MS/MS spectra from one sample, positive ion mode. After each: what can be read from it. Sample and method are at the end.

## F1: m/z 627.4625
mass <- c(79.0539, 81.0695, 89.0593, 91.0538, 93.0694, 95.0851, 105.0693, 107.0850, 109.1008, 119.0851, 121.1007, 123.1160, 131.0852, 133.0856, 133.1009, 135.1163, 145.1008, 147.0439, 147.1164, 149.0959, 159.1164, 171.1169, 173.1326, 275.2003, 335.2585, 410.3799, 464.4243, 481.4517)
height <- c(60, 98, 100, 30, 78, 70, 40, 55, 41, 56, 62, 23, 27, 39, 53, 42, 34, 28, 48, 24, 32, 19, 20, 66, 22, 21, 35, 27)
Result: Ion formula probably C39H63O6+. tR 13.6 min.
Annotated peaks: 335.2585 C21H35O3+; 275.2003 C18H27O2+; 173.1326 C13H17+; 171.1169 C13H15+; 159.1164 C12H15+; 149.0959 C10H13O+; 147.1164 C11H15+; 147.0439 C9H7O2+; 145.1008 C11H13+; 135.1163 C10H15+; 133.1009 C10H13+; 131.0852 C10H11+; 123.1160 C9H15+; 121.1007 C9H13+; 119.0851 C9H11+; 109.1008 C8H13+; 107.0850 C8H11+; 105.0693 C8H9+; 95.0851 C7H11+; 93.0694 C7H9+; 91.0538 C7H7+; 81.0695 C6H9+; 79.0539 C6H7+

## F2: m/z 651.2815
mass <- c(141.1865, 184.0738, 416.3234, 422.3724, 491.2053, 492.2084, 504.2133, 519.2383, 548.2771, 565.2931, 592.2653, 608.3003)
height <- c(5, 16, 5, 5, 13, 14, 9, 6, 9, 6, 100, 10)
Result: Ion formula probably C37H39N4O7+. Confidence 0.70. tR 13.6 min.
Annotated peaks: 592.2653 C35H36N4O5+•; 519.2383 C32H31N4O3+; 504.2133 C28H30N3O6+; 491.2053 C29H31O7+
Structure candidates for C37H38N4O7 [M+H]+, most likely first: C=Cc1c(C)c2cc3nc(c4c5[nH]c(cc6nc(cc1[nH]2)C(C)=C6CC)c(C(=O)O)c5C(=C)C4(O)C(=O)OC)C(CCC(=O)OCC)C3 (in silico): 6%; Petasiphyll A, C=Cc1c(C)c2cc3nc(c4c5[nH]c(cc6nc(cc1[nH]2)C(C=O)=C6CC)c(C)c5C(=O)C4(OC)C(=O)OC)C(CCC(=O)OC)C3C: 5%; C=Cc1c(C(=O)O)c2cc3nc(c4c5[nH]c(cc6nc(cc1[nH]2)C(C)=C6CC)c(C)c5C(=C)C4(O)C(=O)OC)C(CCC(=O)OCC)C3 (in silico): 4%; something else: 85%

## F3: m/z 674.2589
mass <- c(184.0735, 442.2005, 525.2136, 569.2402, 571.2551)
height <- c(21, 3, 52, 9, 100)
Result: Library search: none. No formula scored well. tR 13.6 min.

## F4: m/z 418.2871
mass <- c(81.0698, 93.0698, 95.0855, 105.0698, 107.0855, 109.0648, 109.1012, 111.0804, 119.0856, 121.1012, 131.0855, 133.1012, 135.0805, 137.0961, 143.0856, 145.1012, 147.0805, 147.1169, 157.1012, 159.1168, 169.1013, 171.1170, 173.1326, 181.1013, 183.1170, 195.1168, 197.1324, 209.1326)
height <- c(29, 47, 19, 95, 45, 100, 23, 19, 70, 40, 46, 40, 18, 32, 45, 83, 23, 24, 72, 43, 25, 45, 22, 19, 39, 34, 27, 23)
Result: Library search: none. Formula candidates: C26H41ClNO+, score 0.26. Low-mass fragments fit 173.1326 C13H17+, 171.1170 C13H15+, 169.1013 C13H13+, 159.1168 C12H15+, 157.1012 C12H13+, 147.1169 C11H15+, 145.1012 C11H13+, 143.0856 C11H11+, 137.0961 C9H13O+, 135.0805 C9H11O+, 133.1012 C10H13+, 131.0855 C10H11+, 121.1012 C9H13+, 119.0856 C9H11+, 111.0804 C7H11O+, 109.1012 C8H13+, 109.0648 C7H9O+, 107.0855 C8H11+, 105.0698 C8H9+, 95.0855 C7H11+, 93.0698 C7H9+, 81.0698 C6H9+. tR 13.7 min.

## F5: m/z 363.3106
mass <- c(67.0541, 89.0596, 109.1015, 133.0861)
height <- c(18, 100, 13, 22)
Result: Likely 3,6,9,12-Tetraoxatetracosan-1-ol, CCCCCCCCCCCCOCCOCCOCCOCCO or a close isomer (C20H42O5, [M+H]+). Class: Organooxygen compounds. Confidence 0.81. tR 14.0 min.
Annotated peaks: 109.1015 C8H13+; 67.0541 C5H7+
Structure candidates for C20H42O5 [M+H]+, most likely first: 3,6,9,12-Tetraoxatetracosan-1-ol, CCCCCCCCCCCCOCCOCCOCCOCCO: 47%; 1-[2-[2-[2-(2-hexoxyethoxy)ethoxy]ethoxy]ethoxy]hexane, CCCCCCOCCOCCOCCOCCOCCCCCC: 14%; 1-[2-[2-[2-(2-pentoxyethoxy)ethoxy]ethoxy]ethoxy]heptane, CCCCCCCOCCOCCOCCOCCOCCCCC: 12%; 2-[2-[2-[2-(2-methylundecoxy)ethoxy]ethoxy]ethoxy]ethanol, CCCCCCCCCC(C)COCCOCCOCCOCCO: 4%; something else: 23%

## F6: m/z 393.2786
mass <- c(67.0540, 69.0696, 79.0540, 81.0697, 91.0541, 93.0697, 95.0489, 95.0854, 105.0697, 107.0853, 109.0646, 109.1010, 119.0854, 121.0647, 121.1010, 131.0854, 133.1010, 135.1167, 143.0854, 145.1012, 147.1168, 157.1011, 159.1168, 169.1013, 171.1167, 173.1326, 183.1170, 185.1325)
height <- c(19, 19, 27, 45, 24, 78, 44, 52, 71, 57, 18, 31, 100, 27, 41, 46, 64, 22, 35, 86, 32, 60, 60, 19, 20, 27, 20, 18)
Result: Likely formula C27H36O2 ([M+H]+, ion C27H37O2+). Confidence 0.75. tR 14.1 min.
Annotated peaks: 185.1325 C14H17+; 183.1170 C14H15+; 173.1326 C13H17+; 171.1167 C13H15+; 169.1013 C13H13+; 159.1168 C12H15+; 157.1011 C12H13+; 147.1168 C11H15+; 145.1012 C11H13+; 143.0854 C11H11+; 135.1167 C10H15+; 133.1010 C10H13+; 131.0854 C10H11+; 121.1010 C9H13+; 121.0647 C8H9O+; 119.0854 C9H11+; 109.1010 C8H13+; 109.0646 C7H9O+; 107.0853 C8H11+; 105.0697 C8H9+; 95.0854 C7H11+; 95.0489 C6H7O+; 93.0697 C7H9+; 91.0541 C7H7+; 81.0697 C6H9+; 79.0540 C6H7+; 69.0696 C5H9+; 67.0540 C5H7+
Structure candidates for C27H36O2 [M+H]+, most likely first: 3-hydroxy-10'-apo-alpha-carotenal, CC(C=CC=O)=CC=CC=C(C)C=CC=C(C)C=CC1C(C)=CC(O)CC1(C)C: 21%; something else: 79%

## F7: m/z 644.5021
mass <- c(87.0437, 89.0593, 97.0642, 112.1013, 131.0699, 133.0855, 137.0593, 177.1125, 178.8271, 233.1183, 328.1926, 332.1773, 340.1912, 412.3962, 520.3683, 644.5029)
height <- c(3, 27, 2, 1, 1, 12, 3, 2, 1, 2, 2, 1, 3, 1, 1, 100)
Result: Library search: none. No formula scored well. Low-mass fragments fit 133.0855 C6H13O3+, 89.0593 C4H9O2+, 87.0437 C4H7O2+. Possible markers: 133.0855 (polyethylene glycol unit), 89.0593 (polyethylene glycol unit). tR 14.2 min.

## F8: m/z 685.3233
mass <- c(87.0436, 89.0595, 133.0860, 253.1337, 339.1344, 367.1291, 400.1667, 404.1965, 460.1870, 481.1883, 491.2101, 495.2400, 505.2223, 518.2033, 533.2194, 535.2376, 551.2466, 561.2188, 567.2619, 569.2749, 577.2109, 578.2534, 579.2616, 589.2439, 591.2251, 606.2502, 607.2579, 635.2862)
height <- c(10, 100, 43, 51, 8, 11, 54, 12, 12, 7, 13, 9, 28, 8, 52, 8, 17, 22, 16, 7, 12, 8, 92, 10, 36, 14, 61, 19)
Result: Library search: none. No formula scored well. Low-mass fragments fit 133.0860 C6H13O3+, 89.0595 C4H9O2+, 87.0436 C4H7O2+. Possible markers: 133.0860 (polyethylene glycol unit), 89.0595 (polyethylene glycol unit). tR 14.3 min.

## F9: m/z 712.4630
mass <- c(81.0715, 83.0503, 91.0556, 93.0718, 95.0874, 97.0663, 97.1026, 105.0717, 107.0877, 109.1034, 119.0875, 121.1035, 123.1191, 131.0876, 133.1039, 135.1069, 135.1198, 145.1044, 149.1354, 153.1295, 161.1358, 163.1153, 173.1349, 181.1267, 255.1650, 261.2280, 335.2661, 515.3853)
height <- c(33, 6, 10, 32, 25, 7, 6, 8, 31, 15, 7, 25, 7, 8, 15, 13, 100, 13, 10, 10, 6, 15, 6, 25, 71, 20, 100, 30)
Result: Ion formula probably C38H66NO11+. Much of the strong signal is not assigned to this ion. tR 14.3 min.

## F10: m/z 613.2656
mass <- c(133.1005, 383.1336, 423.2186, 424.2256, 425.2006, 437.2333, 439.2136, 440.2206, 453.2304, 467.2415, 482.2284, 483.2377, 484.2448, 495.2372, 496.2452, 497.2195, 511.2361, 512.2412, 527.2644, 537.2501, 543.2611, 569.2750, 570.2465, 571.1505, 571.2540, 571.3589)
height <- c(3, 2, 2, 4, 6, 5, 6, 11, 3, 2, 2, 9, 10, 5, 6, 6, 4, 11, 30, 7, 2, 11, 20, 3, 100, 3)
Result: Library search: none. No formula scored well. Losses from the precursor: C2H2O to 571.2540, CO2 to 569.2750, C3H2O3 to 527.2644. tR 14.3 min.

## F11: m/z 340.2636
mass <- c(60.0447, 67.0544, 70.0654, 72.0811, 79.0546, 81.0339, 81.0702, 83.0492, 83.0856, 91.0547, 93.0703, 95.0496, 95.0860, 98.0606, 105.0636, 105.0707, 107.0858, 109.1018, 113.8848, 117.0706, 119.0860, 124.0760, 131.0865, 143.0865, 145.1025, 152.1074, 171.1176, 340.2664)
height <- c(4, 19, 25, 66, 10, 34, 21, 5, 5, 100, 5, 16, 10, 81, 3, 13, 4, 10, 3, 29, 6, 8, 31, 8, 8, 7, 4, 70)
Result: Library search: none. No formula scored well. Low-mass fragments fit 152.1074 C9H14NO+, 124.0760 C7H10NO+, 95.0860 C7H11+, 95.0496 C6H7O+, 93.0703 C7H9+, 91.0547 C7H7+, 83.0492 C5H7O+, 81.0702 C6H9+, 81.0339 C5H5O+, 79.0546 C6H7+, 72.0811 C4H10N+, 70.0654 C4H8N+, 67.0544 C5H7+. Possible markers: 91.0547 (benzyl or tropylium), 70.0654 (proline immonium). tR 14.3 min.

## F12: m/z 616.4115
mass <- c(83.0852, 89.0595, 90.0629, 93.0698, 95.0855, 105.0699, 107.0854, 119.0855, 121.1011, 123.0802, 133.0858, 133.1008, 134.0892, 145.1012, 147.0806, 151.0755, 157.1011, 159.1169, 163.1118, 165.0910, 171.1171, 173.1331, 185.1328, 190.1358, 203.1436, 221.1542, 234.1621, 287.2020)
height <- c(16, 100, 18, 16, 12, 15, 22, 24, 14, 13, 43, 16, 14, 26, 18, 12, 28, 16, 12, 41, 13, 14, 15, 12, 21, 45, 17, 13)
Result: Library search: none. No formula scored well. Low-mass fragments fit 171.1171 C13H15+, 165.0910 C10H13O2+, 163.1118 C11H15O+, 159.1169 C12H15+, 157.1011 C12H13+, 151.0755 C9H11O2+, 145.1012 C11H13+, 133.1008 C10H13+, 133.0858 C6H13O3+, 123.0802 C8H11O+, 121.1011 C9H13+, 119.0855 C9H11+, 107.0854 C8H11+, 105.0699 C8H9+, 95.0855 C7H11+, 93.0698 C7H9+, 89.0595 C4H9O2+, 83.0852 C6H11+. Possible markers: 133.0858 (polyethylene glycol unit), 89.0595 (polyethylene glycol unit). tR 14.4 min.

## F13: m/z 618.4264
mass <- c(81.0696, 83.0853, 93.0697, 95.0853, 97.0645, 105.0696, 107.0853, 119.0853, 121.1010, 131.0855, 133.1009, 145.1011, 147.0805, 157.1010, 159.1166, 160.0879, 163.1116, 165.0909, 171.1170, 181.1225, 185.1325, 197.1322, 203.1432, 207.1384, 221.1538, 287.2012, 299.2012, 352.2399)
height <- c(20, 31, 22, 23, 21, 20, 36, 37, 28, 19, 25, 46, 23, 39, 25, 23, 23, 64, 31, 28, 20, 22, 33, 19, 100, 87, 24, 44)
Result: Ion formula probably C40H57O5+. What was isolated is the M+1 isotope of that ion. Confidence 0.73. tR 14.4 min.

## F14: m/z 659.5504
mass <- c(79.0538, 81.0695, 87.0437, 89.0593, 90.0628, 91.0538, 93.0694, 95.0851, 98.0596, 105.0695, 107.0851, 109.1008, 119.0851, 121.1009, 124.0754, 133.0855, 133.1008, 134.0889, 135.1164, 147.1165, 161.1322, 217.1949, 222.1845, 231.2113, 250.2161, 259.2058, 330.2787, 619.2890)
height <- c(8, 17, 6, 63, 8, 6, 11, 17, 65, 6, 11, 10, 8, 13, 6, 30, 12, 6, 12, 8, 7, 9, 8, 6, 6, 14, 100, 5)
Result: Ion formula probably C44H71N2O2+. This ion alone may not settle the call. Confidence 0.58. tR 14.4 min.
Annotated peaks: 330.2787 C22H36NO+; 259.2058 C18H27O+; 250.2161 C16H28NO+; 231.2113 C17H27+; 222.1845 C14H24NO+; 217.1949 C16H25+; 161.1322 C12H17+; 147.1165 C11H15+; 135.1164 C10H15+; 133.1008 C10H13+; 124.0754 C7H10NO+; 121.1009 C9H13+; 119.0851 C9H11+; 109.1008 C8H13+; 107.0851 C8H11+; 105.0695 C8H9+; 98.0596 C5H8NO+; 95.0851 C7H11+; 93.0694 C7H9+; 91.0538 C7H7+; 87.0437 C4H7O2+; 81.0695 C6H9+; 79.0538 C6H7+

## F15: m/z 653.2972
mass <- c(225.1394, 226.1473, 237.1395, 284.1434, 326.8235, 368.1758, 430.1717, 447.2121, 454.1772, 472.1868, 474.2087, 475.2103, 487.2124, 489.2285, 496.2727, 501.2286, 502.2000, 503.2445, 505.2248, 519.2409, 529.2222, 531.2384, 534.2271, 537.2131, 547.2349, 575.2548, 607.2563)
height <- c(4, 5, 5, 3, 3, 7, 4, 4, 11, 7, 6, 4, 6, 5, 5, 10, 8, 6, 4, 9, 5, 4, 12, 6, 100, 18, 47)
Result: Ion formula probably C37H41N4O7+. Confidence 0.51. tR 14.5 min.
Annotated peaks: 575.2548 C36H35N2O5+; 537.2131 C31H29N4O5+; 534.2271 C34H32NO5+; 529.2222 C32H33O7+; 503.2445 C32H31N4O2+; 502.2000 C33H28NO4+; 501.2286 C32H29N4O2+; 496.2727 C35H34N3+; 475.2103 C29H31O6+; 472.1868 C27H26N3O5+; 447.2121 C23H31N2O7+; 368.1758 C24H22N3O+; 225.1394 C15H17N2+

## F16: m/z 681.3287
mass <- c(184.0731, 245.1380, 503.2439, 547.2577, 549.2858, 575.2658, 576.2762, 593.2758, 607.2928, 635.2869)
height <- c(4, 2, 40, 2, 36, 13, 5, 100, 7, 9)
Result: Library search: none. Formula candidates: C29H54NaO16+, score 0.15; C33H54NaO11S+, score 0.09. Losses from the precursor: C5H8O4 to 549.2858. tR 14.5 min.

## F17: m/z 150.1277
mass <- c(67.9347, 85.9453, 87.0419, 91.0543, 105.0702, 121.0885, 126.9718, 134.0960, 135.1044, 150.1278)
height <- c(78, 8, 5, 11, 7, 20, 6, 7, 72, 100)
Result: Ion formula C10H16N+; adduct and structure open. Confidence 0.96. tR 14.5 min.
Annotated peaks: 150.1278 precursor; 135.1044 C9H13N+•; 134.0960 C9H12N+; 121.0885 C8H11N+•; 105.0702 C8H9+; 91.0543 C7H7+

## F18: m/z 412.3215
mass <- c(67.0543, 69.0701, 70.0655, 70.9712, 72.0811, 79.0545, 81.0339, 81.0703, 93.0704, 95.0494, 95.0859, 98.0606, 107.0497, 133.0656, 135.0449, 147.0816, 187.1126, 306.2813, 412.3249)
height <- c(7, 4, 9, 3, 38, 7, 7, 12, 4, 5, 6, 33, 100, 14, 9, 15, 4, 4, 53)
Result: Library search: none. No formula scored well. Low-mass fragments fit 95.0859 C7H11+, 95.0494 C6H7O+, 81.0703 C6H9+, 81.0339 C5H5O+, 79.0545 C6H7+, 72.0811 C4H10N+, 70.0655 C4H8N+, 67.0543 C5H7+. tR 14.6 min.

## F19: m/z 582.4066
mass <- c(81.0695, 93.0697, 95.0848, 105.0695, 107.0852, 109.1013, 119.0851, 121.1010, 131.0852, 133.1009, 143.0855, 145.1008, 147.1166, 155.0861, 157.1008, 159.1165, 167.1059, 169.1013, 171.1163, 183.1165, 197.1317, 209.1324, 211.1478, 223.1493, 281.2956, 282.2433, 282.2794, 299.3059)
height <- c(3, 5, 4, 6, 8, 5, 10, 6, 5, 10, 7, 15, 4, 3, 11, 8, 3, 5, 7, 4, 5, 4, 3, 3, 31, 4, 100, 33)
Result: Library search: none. No formula scored well. Low-mass fragments fit 171.1163 C13H15+, 159.1165 C12H15+, 157.1008 C12H13+, 145.1008 C11H13+, 143.0855 C11H11+, 133.1009 C10H13+, 121.1010 C9H13+, 119.0851 C9H11+, 107.0852 C8H11+, 105.0695 C8H9+. tR 14.9 min.

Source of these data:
Sample origin: Piper
Mass spectrometer: Orbitrap ID-X
Preparation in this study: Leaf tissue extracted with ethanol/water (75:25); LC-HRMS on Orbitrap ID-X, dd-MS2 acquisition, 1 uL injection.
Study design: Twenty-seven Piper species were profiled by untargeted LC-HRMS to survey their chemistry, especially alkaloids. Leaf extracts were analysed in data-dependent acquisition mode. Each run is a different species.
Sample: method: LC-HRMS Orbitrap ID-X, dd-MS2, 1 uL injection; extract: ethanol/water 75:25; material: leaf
Dataset: Piper Plants LC-HRMS Screening
Accession: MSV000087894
